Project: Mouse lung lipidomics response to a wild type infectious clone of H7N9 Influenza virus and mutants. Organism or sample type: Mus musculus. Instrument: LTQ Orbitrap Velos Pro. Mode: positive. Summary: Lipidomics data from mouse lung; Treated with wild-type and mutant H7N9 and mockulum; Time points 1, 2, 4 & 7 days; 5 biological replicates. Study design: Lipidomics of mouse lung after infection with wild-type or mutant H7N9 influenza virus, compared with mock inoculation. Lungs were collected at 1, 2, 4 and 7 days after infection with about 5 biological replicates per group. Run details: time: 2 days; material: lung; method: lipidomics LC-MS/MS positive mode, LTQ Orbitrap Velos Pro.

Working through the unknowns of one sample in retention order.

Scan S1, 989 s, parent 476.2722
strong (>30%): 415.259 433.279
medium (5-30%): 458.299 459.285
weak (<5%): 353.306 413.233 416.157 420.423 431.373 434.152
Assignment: Composition C21H44NNaO7P+; not identified further. This scan alone may not settle the call. Some main peaks are unassigned, so the spectrum may be mixed.

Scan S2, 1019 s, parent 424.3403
strong (>30%): 365.267 [C22H37O4+] 424.340 [C25H46NO4+ (precursor)]
medium (5-30%): 263.236 [C18H31O+]
weak (<5%): 95.085 [C7H11+] 97.101 [C7H13+] 109.101 [C8H13+] 111.116 121.101 123.116 [C9H15+] 133.101 135.116 137.132 [C10H17+] 144.101 [C7H14NO2+] 147.116 149.132 [C11H17+] 151.148 161.132 163.147 165.162 175.147 235.240 245.225 [C18H29+] 281.245
Assignment: Ion formula probably C25H46NO4+.

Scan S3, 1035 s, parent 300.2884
strong (>30%): 282.278 [C18H36NO+] 298.105
medium (5-30%): 229.047 240.098 252.267 [C17H34N+] 264.267 [C18H34N+] 266.089 300.286 [C18H38NO2+ (precursor)]
weak (<5%): 95.085 98.070 98.096 104.893 109.100 169.026 176.190 188.810 201.017 244.917 268.088 282.136
Assignment: Likely formula C18H37NO2 ([M+H]+, ion C18H38NO2+).

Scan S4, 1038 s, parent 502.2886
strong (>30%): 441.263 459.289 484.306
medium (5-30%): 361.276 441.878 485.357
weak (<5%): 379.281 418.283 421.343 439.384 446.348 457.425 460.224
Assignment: Composition C23H46NNaO7P+; not identified further. This scan alone may not settle the call. Some main peaks are unassigned, so the spectrum may be mixed.

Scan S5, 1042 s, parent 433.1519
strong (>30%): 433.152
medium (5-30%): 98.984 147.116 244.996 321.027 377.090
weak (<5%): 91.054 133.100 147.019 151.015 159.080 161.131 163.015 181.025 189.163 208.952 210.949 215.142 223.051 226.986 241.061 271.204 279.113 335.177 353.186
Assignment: Losses from the precursor: C4H8 to 377.090. By mass alone: 161.131 C12H17+, 147.116 C11H15+.

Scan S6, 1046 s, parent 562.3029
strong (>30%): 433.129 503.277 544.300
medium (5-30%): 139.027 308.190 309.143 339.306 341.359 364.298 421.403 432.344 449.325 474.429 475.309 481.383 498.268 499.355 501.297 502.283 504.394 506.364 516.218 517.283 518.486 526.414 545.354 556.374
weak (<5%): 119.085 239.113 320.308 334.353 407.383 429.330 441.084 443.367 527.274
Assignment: Losses from the precursor: CH3NO to 517.283, C2H4O2 to 502.283.

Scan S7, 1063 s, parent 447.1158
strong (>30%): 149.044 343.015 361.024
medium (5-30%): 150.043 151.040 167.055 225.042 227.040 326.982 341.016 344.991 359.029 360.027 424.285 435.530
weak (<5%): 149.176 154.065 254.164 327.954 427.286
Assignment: Unknown.

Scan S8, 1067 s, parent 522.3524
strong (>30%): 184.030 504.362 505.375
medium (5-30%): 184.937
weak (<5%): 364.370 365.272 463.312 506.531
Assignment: Ion formula probably C26H53NO7P+. Some main peaks are unassigned, so the spectrum may be mixed.

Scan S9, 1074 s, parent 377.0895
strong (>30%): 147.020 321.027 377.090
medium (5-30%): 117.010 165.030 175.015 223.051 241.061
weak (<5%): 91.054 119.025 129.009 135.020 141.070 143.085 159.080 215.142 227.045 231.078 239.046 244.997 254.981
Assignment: Reads as metal adduct ion.

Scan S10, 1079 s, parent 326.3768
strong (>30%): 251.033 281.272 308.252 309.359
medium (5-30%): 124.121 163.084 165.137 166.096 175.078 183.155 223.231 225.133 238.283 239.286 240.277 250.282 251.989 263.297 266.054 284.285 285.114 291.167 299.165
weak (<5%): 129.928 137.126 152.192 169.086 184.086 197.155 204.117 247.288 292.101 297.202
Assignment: Unknown.

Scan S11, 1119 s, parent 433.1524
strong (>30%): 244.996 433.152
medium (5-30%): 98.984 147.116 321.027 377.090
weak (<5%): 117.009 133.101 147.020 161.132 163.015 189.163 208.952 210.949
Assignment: Losses from the precursor: C4H8 to 377.090. By mass alone: 147.116 C11H15+.

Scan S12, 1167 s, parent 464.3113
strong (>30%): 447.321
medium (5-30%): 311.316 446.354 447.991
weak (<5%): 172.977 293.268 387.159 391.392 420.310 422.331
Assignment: Composition C23H47NO6P+; not identified further. This scan alone may not settle the call. Some main peaks are unassigned, so the spectrum may be mixed.

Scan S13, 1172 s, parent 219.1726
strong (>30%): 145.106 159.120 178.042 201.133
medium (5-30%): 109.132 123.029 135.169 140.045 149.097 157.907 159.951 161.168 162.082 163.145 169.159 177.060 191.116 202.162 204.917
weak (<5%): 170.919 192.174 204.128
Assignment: By mass alone: 169.159 C11H21O+.

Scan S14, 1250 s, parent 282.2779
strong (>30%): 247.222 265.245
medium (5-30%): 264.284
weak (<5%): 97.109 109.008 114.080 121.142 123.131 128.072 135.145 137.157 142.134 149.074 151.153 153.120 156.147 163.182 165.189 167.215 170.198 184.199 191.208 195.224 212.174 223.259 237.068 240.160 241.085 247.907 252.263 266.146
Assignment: Ion formula probably C18H36NO+. Some main peaks are unassigned, so the spectrum may be mixed.

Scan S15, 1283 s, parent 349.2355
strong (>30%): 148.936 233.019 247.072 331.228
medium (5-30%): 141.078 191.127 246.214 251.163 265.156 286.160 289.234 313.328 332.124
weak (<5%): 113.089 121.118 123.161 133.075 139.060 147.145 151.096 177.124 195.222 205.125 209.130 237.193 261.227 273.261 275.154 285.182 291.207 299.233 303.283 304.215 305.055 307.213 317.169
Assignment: Ion formula probably C21H33O4+. Some main peaks are unassigned, so the spectrum may be mixed.

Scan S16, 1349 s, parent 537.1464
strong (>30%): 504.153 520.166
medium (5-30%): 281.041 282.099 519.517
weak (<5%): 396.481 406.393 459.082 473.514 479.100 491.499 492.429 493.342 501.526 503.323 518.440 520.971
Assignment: Reads as siloxane background ion. This scan alone may not settle the call.
